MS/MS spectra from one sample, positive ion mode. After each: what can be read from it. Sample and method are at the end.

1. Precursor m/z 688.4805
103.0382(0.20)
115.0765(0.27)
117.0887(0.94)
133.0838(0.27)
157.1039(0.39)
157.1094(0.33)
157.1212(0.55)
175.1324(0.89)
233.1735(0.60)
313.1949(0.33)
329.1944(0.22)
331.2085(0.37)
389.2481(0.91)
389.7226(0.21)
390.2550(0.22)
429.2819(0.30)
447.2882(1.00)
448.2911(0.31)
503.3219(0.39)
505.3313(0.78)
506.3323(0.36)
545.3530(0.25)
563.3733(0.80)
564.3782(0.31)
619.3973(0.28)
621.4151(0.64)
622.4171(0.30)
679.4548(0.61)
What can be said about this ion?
By mass alone: 115.0765 C6H11O2+, 103.0382 C4H7O3+. RT = 537 s

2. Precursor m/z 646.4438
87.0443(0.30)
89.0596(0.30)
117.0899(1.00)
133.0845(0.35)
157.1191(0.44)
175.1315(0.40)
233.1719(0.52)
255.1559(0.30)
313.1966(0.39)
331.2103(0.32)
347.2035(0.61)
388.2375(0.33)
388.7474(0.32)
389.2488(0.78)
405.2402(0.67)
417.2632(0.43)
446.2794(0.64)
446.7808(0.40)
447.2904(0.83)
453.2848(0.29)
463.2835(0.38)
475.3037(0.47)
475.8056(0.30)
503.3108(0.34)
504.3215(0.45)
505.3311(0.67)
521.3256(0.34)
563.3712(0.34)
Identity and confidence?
By mass alone: 89.0596 C4H9O2+, 87.0443 C4H7O2+. Commonly read as 89.0596 (polyethylene glycol unit), though other structures fit. RT = 599 s

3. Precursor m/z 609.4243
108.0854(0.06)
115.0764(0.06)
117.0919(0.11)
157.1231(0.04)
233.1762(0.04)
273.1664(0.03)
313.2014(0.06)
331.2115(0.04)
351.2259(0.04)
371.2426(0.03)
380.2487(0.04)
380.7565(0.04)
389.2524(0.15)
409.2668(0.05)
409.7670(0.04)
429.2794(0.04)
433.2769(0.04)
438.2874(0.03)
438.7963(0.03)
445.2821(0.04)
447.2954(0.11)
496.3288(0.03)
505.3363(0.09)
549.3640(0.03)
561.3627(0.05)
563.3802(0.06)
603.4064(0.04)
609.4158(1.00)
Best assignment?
Precursor loses C2H6O to 563.3802. By mass alone: 157.1231 C9H17O2+, 117.0919 C6H13O2+, 115.0764 C6H11O2+. RT = 608 s

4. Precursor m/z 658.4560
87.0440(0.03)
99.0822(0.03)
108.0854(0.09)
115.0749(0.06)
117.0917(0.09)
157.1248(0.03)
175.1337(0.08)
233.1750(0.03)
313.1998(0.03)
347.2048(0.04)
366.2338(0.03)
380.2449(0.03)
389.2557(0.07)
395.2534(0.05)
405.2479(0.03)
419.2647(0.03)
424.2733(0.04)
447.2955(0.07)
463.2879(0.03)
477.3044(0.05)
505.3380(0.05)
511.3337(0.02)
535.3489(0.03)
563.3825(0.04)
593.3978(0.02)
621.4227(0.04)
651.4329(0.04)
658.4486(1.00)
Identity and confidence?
By mass alone: 117.0917 C6H13O2+, 87.0440 C4H7O2+. RT = 611 s

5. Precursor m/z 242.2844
92.9458(0.07)
100.1097(0.27)
101.1239(0.08)
110.9725(0.07)
115.9657(0.10)
116.9658(0.08)
128.1426(0.09) [C8H18N+ (loss of C8H18)]
129.1437(0.10)
130.1594(0.10) [C8H20N+ (loss of C8H16)]
133.9771(0.09)
134.0789(0.07)
142.1583(1.00) [C9H20N+ (loss of C7H16)]
143.1666(0.11)
149.0169(0.07)
173.1226(0.09)
184.2079(0.22)
185.2094(0.10)
186.0900(0.07)
186.2225(0.38) [C12H28N+ (loss of C4H8)]
187.2234(0.17)
192.8674(0.09)
197.9786(0.10)
200.1523(0.08)
202.0920(0.07)
220.8879(0.12)
227.0881(0.08)
230.8875(0.07)
242.2840(0.60) [C16H36N+ (precursor)]
Which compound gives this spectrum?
The ion is C16H36N+. Class: Organonitrogen compounds. A better scan would help confirm this. RT = 837 s

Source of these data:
Sample origin: Mus musculus
MS platform: maXis
Sample: material: feces; treatment: drinking water only (control); time: day after treatment: d8; treatment stage: Post-treatment; method: C18 reverse phase, positive ESI LC-MS/MS
Tags: Metabolomics
